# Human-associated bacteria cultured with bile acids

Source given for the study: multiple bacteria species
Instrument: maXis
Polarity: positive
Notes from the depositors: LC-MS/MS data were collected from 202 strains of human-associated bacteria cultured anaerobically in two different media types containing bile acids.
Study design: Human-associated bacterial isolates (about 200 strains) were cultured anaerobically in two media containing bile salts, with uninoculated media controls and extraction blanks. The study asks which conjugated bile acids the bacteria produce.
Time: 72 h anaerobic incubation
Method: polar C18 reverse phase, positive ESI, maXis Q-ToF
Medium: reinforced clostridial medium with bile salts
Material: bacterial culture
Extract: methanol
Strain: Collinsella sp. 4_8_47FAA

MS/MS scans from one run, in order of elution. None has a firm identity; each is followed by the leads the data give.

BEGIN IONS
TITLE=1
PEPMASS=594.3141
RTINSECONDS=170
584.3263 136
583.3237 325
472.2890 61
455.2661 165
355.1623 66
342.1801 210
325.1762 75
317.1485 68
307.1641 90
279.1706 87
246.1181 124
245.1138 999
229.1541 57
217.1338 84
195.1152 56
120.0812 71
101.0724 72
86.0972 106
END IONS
Fragments with one fitting formula: 120.0812 C8H10N+, 86.0972 C5H12N+.

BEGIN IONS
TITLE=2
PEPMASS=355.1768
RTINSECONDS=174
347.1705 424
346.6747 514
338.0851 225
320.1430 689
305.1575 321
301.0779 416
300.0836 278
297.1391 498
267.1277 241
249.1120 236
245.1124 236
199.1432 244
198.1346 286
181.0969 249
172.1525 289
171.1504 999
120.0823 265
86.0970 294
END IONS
Ion formula probably C19H23N4O3+. A better scan would help confirm this. Much of the strong signal is not assigned to this ion.

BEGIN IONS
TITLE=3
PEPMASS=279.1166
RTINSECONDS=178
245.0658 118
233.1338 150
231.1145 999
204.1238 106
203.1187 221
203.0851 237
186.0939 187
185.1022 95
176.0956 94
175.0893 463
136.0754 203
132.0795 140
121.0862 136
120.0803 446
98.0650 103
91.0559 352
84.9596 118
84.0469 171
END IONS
Ion formula probably C14H19N2O2S+.

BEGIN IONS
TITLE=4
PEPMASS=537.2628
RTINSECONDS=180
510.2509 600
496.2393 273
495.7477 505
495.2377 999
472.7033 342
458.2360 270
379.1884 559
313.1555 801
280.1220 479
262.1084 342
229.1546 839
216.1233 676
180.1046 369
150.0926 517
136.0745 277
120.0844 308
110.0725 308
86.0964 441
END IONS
Neutral losses: HCN to 510.2509. Fragments with one fitting formula: 86.0964 C5H12N+. Possible markers: 86.0964 (leucine or isoleucine immonium).

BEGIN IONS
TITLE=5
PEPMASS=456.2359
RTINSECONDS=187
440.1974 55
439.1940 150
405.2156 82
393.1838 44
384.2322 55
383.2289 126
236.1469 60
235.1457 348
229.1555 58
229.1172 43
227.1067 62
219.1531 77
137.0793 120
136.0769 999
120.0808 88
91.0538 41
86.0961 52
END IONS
Fragments with one fitting formula: 120.0808 C8H10N+, 86.0961 C5H12N+.

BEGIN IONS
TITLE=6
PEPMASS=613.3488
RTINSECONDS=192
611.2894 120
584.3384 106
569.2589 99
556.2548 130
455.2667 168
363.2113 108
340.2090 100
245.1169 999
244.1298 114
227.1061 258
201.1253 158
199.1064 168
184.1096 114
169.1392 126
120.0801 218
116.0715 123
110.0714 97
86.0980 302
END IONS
Fragments with one fitting formula: 120.0801 C8H10N+, 116.0715 C5H10NO2+. Possible markers: 120.0801 (phenylalanine immonium).

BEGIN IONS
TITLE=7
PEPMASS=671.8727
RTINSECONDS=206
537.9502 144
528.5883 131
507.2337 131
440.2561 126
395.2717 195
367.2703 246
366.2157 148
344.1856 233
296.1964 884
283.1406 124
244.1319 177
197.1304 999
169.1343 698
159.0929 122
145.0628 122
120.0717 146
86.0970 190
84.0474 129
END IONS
Fragments with one fitting formula: 169.1343 C9H17N2O+, 86.0970 C5H12N+. Possible markers: 86.0970 (leucine or isoleucine immonium).

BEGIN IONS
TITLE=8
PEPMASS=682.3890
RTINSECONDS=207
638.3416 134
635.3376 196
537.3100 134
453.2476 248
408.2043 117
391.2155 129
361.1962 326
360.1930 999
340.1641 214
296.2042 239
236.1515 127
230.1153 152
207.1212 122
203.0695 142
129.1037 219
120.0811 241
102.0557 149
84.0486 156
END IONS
Fragments with one fitting formula: 120.0811 C8H10N+, 102.0557 C4H8NO2+. Possible markers: 120.0811 (phenylalanine immonium).

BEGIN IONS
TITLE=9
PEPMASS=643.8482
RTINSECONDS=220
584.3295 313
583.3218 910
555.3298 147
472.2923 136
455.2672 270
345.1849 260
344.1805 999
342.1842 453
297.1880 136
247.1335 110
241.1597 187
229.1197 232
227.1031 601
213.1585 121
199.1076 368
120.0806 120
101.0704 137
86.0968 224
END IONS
Fragments with one fitting formula: 120.0806 C8H10N+, 101.0704 C4H9N2O+, 86.0968 C5H12N+. Possible markers: 86.0968 (leucine or isoleucine immonium).

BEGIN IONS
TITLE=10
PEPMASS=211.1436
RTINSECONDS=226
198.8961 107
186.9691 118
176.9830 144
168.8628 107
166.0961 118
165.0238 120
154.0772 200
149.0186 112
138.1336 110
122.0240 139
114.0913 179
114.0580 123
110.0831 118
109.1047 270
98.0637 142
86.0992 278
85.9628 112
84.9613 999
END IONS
Ion formula probably C11H19N2O2+. Much of the strong signal is not assigned to this ion.

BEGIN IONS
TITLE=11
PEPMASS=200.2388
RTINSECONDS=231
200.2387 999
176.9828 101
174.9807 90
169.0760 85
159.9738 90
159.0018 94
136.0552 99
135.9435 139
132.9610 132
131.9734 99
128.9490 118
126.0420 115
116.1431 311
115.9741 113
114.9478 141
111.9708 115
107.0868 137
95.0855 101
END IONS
Fragments with one fitting formula: 116.1431 C7H18N+.

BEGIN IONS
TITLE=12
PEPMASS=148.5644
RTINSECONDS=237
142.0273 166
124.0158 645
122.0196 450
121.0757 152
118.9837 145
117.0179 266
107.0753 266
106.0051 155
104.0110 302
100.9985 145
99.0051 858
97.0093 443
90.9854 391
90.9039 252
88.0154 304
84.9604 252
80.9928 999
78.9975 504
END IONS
Unknown.

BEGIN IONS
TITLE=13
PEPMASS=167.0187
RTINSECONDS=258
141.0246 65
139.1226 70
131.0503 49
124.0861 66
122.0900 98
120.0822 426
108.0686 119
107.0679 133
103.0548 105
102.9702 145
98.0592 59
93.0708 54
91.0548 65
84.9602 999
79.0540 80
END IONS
Unassigned.

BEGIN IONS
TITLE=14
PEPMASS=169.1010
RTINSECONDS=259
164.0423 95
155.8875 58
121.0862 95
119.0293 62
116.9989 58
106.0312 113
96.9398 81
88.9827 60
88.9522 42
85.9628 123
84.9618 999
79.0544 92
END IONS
Ion formula probably C13H13+. May be an in-source fragment. Much of the strong signal is not assigned to this ion.

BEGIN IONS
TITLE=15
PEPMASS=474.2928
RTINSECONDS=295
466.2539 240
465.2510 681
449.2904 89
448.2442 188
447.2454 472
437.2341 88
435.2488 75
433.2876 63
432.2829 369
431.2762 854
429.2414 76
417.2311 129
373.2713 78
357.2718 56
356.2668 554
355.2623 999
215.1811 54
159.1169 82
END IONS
Neutral losses: C2H2O to 432.2829. Fragments with one fitting formula: 159.1169 C12H15+.
